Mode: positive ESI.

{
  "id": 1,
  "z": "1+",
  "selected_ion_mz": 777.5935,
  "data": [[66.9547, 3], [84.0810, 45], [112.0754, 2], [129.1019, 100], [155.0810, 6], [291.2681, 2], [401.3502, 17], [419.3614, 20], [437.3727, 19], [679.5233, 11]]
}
Fragments with one fitting formula: 155.0810 C7H11N2O2+, 129.1019 C6H13N2O+, 84.0810 C5H10N+. Commonly read as 84.0810 (lysine or pipecolate immonium), though other structures fit. No confident formula. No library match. Retention 1399 s.

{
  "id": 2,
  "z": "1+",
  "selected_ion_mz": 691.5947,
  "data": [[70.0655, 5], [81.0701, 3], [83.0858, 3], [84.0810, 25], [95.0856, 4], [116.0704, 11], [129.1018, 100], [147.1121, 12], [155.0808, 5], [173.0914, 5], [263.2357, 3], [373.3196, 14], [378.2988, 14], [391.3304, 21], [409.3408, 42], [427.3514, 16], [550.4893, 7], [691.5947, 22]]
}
Tentatively CCCCCC=CCC=CCCCCCCCCCC(=O)OC(CCCCCCCC)CCCCCCCC(=O)NC(CCCN)C(=O)O or a related isomer (C42H78N2O5, [M+H]+). A better scan would help confirm this. Estimated probability 0.52. Retention 1405 s.
Annotated peaks: 691.5947 = C42H79N2O5+ (precursor); 427.3514 = C24H47N2O4+; 409.3408 = C24H45N2O3+; 391.3304 = C24H43N2O2+; 378.2988 = C23H40NO3+; 373.3196 = C24H41N2O+; 173.0914 = C7H13N2O3+; 155.0808 = C7H11N2O2+; 147.1121 = C6H15N2O2+; 129.1018 = C6H13N2O+; 116.0704 = C5H10NO2+; 95.0856 = C7H11+; 84.0810 = C5H10N+; 70.0655 = C4H8N+

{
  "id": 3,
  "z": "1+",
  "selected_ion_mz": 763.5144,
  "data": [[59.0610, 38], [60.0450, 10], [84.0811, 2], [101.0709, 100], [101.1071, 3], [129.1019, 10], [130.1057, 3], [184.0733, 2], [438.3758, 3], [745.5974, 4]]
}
Fragments with one fitting formula: 129.1019 C6H13N2O+, 101.0709 C4H9N2O+, 60.0450 C2H6NO+, 59.0610 C2H7N2+. No confident formula. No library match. Retention 1401 s.

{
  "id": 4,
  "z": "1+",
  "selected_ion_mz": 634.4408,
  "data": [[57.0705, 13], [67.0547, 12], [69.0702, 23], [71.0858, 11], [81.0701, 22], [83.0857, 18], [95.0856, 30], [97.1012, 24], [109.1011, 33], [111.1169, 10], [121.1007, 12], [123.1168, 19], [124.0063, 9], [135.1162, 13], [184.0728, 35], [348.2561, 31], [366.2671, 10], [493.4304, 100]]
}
Ion formula C33H65NO8P+; adduct and structure open. Class: Glycerophospholipids. Estimated probability 0.99. Retention 1403 s.
Annotated peaks: 184.0728 = C5H15NO4P+; 135.1162 = C10H15+; 123.1168 = C9H15+; 121.1007 = C9H13+; 111.1169 = C8H15+; 109.1011 = C8H13+; 97.1012 = C7H13+; 95.0856 = C7H11+; 83.0857 = C6H11+; 81.0701 = C6H9+; 71.0858 = C5H11+; 69.0702 = C5H9+; 67.0547 = C5H7+; 57.0705 = C4H9+

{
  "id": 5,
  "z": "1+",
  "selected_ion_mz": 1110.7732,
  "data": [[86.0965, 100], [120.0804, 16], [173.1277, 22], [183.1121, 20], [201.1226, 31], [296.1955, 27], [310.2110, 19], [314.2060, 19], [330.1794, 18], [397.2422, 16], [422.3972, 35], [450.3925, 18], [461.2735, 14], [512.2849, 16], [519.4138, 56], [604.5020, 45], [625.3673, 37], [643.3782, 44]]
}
Fragments with one fitting formula: 120.0804 C8H10N+, 86.0965 C5H12N+. Commonly read as 120.0804 (phenylalanine immonium), 86.0965 (leucine or isoleucine immonium), though other structures fit. No confident formula. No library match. Retention 1399 s.

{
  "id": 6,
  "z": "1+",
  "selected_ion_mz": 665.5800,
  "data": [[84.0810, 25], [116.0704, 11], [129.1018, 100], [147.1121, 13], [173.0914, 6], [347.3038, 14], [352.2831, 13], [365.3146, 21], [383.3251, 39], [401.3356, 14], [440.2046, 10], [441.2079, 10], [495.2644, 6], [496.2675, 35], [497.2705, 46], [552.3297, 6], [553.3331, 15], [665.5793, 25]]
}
C40H77N2O5+; most likely C40H76N2O5 as [M+H]+. No structure assigned. Class: Carboxylic acids and derivatives. A better scan would help confirm this. Estimated probability 0.86. Retention 1403 s.
Structure candidates for C40H76N2O5 [M+H]+, most likely first: CCCCCCCCC=CCCCCCCCC(=O)OC(CCCCCCCC)CCCCCCCC(=O)NC(CCCN)C(=O)O 6%; CCCCCCCCCCCCCC(CC(=O)NC(CCCN)C(=O)O)OC(=O)CCCCCCCCCC1CC1CCCCCC 5%; CCCCCCCCC=CCCCCCCCC(=O)OC(CCCCCCCCCCCCCC)CC(=O)NC(CCCN)C(=O)O (in silico) 4%; something else 85%
Annotated peaks: 665.5793 = C40H77N2O5+ (precursor); 401.3356 = C22H45N2O4+; 383.3251 = C22H43N2O3+; 365.3146 = C22H41N2O2+; 352.2831 = C21H38NO3+; 173.0914 = C7H13N2O3+; 147.1121 = C6H15N2O2+; 129.1018 = C6H13N2O+; 116.0704 = C5H10NO2+; 84.0810 = C5H10N+

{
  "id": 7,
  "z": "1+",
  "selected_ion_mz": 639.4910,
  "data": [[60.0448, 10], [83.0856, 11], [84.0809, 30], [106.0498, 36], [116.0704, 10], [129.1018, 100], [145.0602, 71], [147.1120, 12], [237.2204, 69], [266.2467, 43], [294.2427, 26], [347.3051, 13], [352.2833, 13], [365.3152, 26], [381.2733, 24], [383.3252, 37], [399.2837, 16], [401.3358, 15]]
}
C36H67N2O7+; most likely C36H66N2O7 as [M+H]+. No structure assigned. Estimated probability 0.97. Retention 1403 s.
Structure candidates for C36H66N2O7 [M+H]+, most likely first: CC(C)CCCCCCCC=CCCC(=O)OC(CCCCCCCCCCC(C)C)CC(=O)NCC(=O)NC(CO)C(=O)O 21%; CCCCCC=CCCCCCCCC(=O)OC(CCCCCCCC)CCCCCCC(=O)NCC(=O)NC(CO)C(=O)O 14%; CCCCCCC=CCCCCCCCC(=O)OC(CCCCCCC)CCCCCCC(=O)NCC(=O)NC(CO)C(=O)O 4%; something else 61%
Annotated peaks: 401.3358 = C22H45N2O4+; 399.2837 = C21H39N2O5+; 383.3252 = C22H43N2O3+; 381.2733 = C21H37N2O4+; 365.3152 = C22H41N2O2+; 352.2833 = C21H38NO3+; 347.3051 = C22H39N2O+; 294.2427 = C18H32NO2+; 266.2467 = C17H32NO+; 237.2204 = C16H29O+; 147.1120 = C6H15N2O2+; 145.0602 = C5H9N2O3+; 129.1018 = C6H13N2O+; 116.0704 = C5H10NO2+; 106.0498 = C3H8NO3+; 84.0809 = C5H10N+; 83.0856 = C6H11+; 60.0448 = C2H6NO+

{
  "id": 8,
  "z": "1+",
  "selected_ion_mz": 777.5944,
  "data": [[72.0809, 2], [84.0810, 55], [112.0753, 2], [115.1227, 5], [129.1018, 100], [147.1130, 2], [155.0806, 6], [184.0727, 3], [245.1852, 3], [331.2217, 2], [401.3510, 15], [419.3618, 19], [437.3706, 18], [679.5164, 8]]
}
Ion formula probably C43H82N2NaO8+. Another ion of the same compound would help confirm this. Estimated probability 0.57. Retention 1411 s.
Annotated peaks: 437.3706 = C24H50N2NaO3+; 155.0806 = C7H11N2O2+; 129.1018 = C6H13N2O+; 115.1227 = C6H15N2+; 84.0810 = C5H10N+

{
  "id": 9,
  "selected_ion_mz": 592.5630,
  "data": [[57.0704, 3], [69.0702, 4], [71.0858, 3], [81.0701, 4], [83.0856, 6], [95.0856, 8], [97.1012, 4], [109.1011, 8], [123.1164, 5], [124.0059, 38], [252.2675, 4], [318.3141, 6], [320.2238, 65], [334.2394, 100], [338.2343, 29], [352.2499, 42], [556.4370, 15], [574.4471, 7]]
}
Ion formula probably C38H74NO3+. Some main peaks are unassigned, so the spectrum may be mixed. Retention 1404 s.

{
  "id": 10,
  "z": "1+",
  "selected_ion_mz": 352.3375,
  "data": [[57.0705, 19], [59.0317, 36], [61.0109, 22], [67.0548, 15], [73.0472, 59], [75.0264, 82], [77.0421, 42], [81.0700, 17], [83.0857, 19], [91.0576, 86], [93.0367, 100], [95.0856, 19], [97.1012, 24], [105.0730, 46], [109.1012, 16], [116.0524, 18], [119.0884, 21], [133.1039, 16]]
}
Fragments with one fitting formula: 109.1012 C8H13+, 97.1012 C7H13+, 95.0856 C7H11+, 83.0857 C6H11+, 81.0700 C6H9+, 67.0548 C5H7+. No confident formula. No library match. Retention 1406 s.

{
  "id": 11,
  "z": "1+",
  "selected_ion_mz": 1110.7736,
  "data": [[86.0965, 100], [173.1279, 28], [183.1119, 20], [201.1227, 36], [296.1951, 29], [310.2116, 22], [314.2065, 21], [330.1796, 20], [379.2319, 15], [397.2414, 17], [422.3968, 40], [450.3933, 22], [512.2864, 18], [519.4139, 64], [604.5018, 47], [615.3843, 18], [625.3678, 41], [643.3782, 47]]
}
Fragments with one fitting formula: 86.0965 C5H12N+. Commonly read as 86.0965 (leucine or isoleucine immonium), though other structures fit. No confident formula. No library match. Retention 1410 s.

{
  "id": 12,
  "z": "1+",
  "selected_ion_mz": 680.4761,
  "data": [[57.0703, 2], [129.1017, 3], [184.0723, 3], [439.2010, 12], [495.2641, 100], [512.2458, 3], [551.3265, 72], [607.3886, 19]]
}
Tentatively Tris(2,4-di-tert-butylphenyl)phosphate, CC(C)(C)c1ccc(OP(=O)(Oc2ccc(C(C)(C)C)cc2C(C)(C)C)Oc2ccc(C(C)(C)C)cc2C(C)(C)C)c(C(C)(C)C)c1 (C42H63O4P, [M+NH4]+). Estimated probability 0.63. Retention 1412 s.
Structure candidates for C42H63O4P [M+NH4]+, most likely first: Tris(2,4-di-tert-butylphenyl)phosphate, CC(C)(C)c1ccc(OP(=O)(Oc2ccc(C(C)(C)C)cc2C(C)(C)C)Oc2ccc(C(C)(C)C)cc2C(C)(C)C)c(C(C)(C)C)c1 63%; something else 37%
Annotated peaks: 607.3886 = C38H56O4P+ loss of C4H11N; 551.3265 = C34H48O4P+ loss of C8H19N; 495.2641 = C30H40O4P+ loss of C12H27N; 439.2010 = C26H32O4P+

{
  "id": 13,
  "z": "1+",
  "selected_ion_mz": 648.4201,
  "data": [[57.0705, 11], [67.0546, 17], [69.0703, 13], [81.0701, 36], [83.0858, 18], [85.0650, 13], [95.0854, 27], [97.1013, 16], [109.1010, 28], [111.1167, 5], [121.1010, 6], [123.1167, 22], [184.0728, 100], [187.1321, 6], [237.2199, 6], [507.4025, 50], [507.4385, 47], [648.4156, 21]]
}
Ion formula probably C33H63NO9P+. Class: Glycerophospholipids. Estimated probability 0.83. Retention 1411 s.
Annotated peaks: 648.4156 = C33H63NO9P+ (precursor); 507.4385 = C32H59O4+ loss of CH4NO5P; 507.4025 = C31H55O5+ loss of C2H8NO4P; 187.1321 = C10H19O3+; 184.0728 = C5H15NO4P+; 123.1167 = C9H15+; 121.1010 = C9H13+; 111.1167 = C8H15+; 109.1010 = C8H13+; 97.1013 = C7H13+; 95.0854 = C7H11+; 85.0650 = C5H9O+; 83.0858 = C6H11+; 81.0701 = C6H9+; 69.0703 = C5H9+; 67.0546 = C5H7+; 57.0705 = C4H9+

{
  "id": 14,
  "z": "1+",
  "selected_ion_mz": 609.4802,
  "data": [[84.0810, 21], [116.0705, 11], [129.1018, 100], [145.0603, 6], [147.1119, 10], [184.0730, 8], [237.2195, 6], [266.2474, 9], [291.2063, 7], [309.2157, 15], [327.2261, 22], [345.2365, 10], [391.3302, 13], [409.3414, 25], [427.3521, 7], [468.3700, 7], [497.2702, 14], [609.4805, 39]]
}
C35H65N2O6+; most likely C35H64N2O6 as [M+H]+. No structure assigned. Estimated probability 0.80. Retention 1399 s.
Annotated peaks: 609.4805 = C35H65N2O6+ (precursor); 427.3521 = C24H47N2O4+ loss of C11H18O2; 409.3414 = C24H45N2O3+; 391.3302 = C24H43N2O2+; 327.2261 = C17H31N2O4+; 309.2157 = C17H29N2O3+; 291.2063 = C17H27N2O2+; 266.2474 = C17H32NO+; 147.1119 = C6H15N2O2+; 145.0603 = C5H9N2O3+; 129.1018 = C6H13N2O+; 116.0705 = C5H10NO2+; 84.0810 = C5H10N+

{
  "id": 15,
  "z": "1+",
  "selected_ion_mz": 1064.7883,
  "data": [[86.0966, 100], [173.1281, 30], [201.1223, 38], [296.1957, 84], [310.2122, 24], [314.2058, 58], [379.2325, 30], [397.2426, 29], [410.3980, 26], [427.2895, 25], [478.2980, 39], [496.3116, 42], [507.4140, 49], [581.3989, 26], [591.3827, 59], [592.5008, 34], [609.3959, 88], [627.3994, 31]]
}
Fragments with one fitting formula: 173.1281 C8H17N2O2+, 86.0966 C5H12N+. Commonly read as 86.0966 (leucine or isoleucine immonium), though other structures fit. No confident formula. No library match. Retention 1412 s.

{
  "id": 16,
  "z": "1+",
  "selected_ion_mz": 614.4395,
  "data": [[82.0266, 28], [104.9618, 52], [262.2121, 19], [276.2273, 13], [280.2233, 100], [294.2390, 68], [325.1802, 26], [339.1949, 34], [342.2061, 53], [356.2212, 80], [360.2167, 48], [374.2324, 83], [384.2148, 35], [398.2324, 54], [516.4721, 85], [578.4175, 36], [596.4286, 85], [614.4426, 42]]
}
Ion formula probably C32H65NNaO6S+. Estimated probability 0.54. Retention 1408 s.
Structure candidates for C32H65NO6S [M+Na]+, most likely first: CC(C)CCCCCCCCCCCC(O)C(CS(=O)(=O)O)NC(=O)C(O)CCCCCCCCCCC(C)C 19%; something else 81%
Annotated peaks: 614.4426 = C32H65NNaO6S+ (precursor); 398.2324 = C19H37NNaO4S+; 374.2324 = C17H37NNaO4S+; 360.2167 = C16H35NNaO4S+; 356.2212 = C17H35NNaO3S+; 342.2061 = C16H33NNaO3S+; 339.1949 = C17H32NaO3S+; 294.2390 = C16H33NNaO2+; 280.2233 = C15H31NNaO2+; 104.9618 = H2NaO3S+; 82.0266 = C2H5NNaO+

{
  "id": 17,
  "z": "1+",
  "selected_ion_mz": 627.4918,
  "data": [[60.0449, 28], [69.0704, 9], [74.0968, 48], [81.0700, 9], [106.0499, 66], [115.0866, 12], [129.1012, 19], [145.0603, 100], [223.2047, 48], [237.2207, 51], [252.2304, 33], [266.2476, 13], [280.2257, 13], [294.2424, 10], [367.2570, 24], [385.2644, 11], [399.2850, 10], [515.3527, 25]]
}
C35H67N2O7+; most likely C35H66N2O7 as [M+H]+. No structure assigned. Class: Carboxylic acids and derivatives. Estimated probability 0.96. Retention 1406 s.
Structure candidates for C35H66N2O7 [M+H]+, most likely first: CCCCCCCCCCCCCCC(=O)OC(CCCCCCC)CCCCCCC(=O)NCC(=O)NC(CO)C(=O)O 9%; NAGlySer 14:0/16:0, CCCCCCCCCCCCCC(=O)OC(CCCCCCCC)CCCCCCC(=O)NCC(=O)NC(CO)C(=O)O 5%; CC(C)CCCCCCCCCCC(=O)OC(CCCCCCCCCCC(C)C)CC(=O)NCC(=O)NC(CO)C(=O)O (in silico) 3%; something else 83%
Annotated peaks: 399.2850 = C21H39N2O5+; 294.2424 = C18H32NO2+; 280.2257 = C17H30NO2+; 266.2476 = C17H32NO+; 237.2207 = C16H29O+; 223.2047 = C15H27O+; 145.0603 = C5H9N2O3+; 129.1012 = C6H13N2O+; 115.0866 = C5H11N2O+; 106.0499 = C3H8NO3+; 81.0700 = C6H9+; 74.0968 = C4H12N+; 69.0704 = C5H9+; 60.0449 = C2H6NO+

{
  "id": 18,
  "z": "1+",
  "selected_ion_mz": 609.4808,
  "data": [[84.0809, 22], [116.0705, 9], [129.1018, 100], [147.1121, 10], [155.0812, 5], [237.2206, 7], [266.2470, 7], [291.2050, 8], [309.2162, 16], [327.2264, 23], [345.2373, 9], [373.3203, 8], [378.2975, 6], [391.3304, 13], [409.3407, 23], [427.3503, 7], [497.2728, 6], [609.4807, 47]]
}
C35H65N2O6+; most likely C35H64N2O6 as [M+H]+. No structure assigned. Estimated probability 0.81. Retention 1410 s.
Annotated peaks: 609.4807 = C35H65N2O6+ (precursor); 409.3407 = C24H45N2O3+; 391.3304 = C24H43N2O2+; 373.3203 = C24H41N2O+; 345.2373 = C17H33N2O5+; 327.2264 = C17H31N2O4+; 309.2162 = C17H29N2O3+; 266.2470 = C17H32NO+; 237.2206 = C16H29O+; 155.0812 = C7H11N2O2+; 147.1121 = C6H15N2O2+; 129.1018 = C6H13N2O+; 116.0705 = C5H10NO2+; 84.0809 = C5H10N+

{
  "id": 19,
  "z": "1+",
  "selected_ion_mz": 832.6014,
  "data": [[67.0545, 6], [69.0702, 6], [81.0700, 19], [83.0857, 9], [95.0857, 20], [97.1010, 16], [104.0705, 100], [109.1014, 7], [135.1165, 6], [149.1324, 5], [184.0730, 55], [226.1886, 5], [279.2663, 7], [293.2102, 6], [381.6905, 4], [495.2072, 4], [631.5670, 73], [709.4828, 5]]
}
Fragments with one fitting formula: 149.1324 C11H17+, 135.1165 C10H15+, 109.1014 C8H13+, 104.0705 C4H10NO2+, 97.1010 C7H13+, 95.0857 C7H11+, 83.0857 C6H11+, 81.0700 C6H9+, 69.0702 C5H9+, 67.0545 C5H7+. No confident formula. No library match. Retention 1401 s.

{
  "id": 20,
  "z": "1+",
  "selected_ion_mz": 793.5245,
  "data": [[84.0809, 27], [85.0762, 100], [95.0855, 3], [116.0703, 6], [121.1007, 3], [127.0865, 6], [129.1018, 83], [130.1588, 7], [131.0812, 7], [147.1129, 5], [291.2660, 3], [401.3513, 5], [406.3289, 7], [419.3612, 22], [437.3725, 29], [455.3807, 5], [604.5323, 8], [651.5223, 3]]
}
Fragments with one fitting formula: 147.1129 C6H15N2O2+, 131.0812 C5H11N2O2+, 130.1588 C8H20N+, 129.1018 C6H13N2O+, 127.0865 C6H11N2O+, 116.0703 C5H10NO2+, 85.0762 C4H9N2+, 84.0809 C5H10N+. Commonly read as 84.0809 (lysine or pipecolate immonium), though other structures fit. No confident formula. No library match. Retention 1411 s.

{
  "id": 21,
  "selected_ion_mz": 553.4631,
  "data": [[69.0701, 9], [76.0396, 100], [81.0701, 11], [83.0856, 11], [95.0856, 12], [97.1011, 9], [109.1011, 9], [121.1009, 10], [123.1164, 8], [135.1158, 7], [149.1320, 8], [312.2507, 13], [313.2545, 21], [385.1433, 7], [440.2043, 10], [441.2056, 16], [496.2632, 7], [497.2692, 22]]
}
C33H62NO5+; most likely C33H61NO5 as [M+H]+. No structure assigned. Class: Carboxylic acids and derivatives. The selected precursor is its M+1 isotope peak. Estimated probability 0.84. Retention 1404 s.

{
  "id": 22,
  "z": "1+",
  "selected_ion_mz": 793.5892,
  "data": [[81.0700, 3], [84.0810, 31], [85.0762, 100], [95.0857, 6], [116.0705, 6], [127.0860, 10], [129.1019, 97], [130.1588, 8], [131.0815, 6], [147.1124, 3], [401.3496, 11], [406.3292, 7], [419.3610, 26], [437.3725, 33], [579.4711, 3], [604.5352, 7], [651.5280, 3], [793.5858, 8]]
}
Fragments with one fitting formula: 131.0815 C5H11N2O2+, 130.1588 C8H20N+, 129.1019 C6H13N2O+, 116.0705 C5H10NO2+, 95.0857 C7H11+, 85.0762 C4H9N2+, 84.0810 C5H10N+. Commonly read as 84.0810 (lysine or pipecolate immonium), though other structures fit. No confident formula. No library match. Retention 1400 s.

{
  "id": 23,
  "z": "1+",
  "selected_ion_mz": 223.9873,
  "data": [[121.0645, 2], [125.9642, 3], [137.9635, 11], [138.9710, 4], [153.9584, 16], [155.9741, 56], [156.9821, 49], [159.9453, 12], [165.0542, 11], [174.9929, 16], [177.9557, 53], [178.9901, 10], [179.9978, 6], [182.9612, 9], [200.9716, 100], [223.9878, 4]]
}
Likely inorganic or metal-containing ion. Estimated probability 0.80. Retention 1406 s.

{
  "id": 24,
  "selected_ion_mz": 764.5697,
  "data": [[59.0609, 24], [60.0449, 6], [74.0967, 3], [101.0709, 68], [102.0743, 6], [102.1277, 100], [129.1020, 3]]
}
Fragments with one fitting formula: 102.1277 C6H16N+, 101.0709 C4H9N2O+, 60.0449 C2H6NO+, 59.0609 C2H7N2+. No confident formula. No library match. Retention 1402 s.

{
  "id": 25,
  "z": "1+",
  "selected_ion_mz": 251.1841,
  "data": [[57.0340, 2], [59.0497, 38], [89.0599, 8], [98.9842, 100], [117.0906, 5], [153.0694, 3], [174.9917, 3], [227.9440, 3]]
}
Ion formula C12H27O5+; adduct and structure open. Some main peaks are unassigned, so the spectrum may be mixed. Retention 1405 s.

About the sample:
Species: Vibrio lentus
Mass spectrometer: Q Exactive Plus
Preparation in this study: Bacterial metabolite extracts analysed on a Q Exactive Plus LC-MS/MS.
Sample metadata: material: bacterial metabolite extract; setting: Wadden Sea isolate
Project: microbeMASST submission MPI Bremen
MassIVE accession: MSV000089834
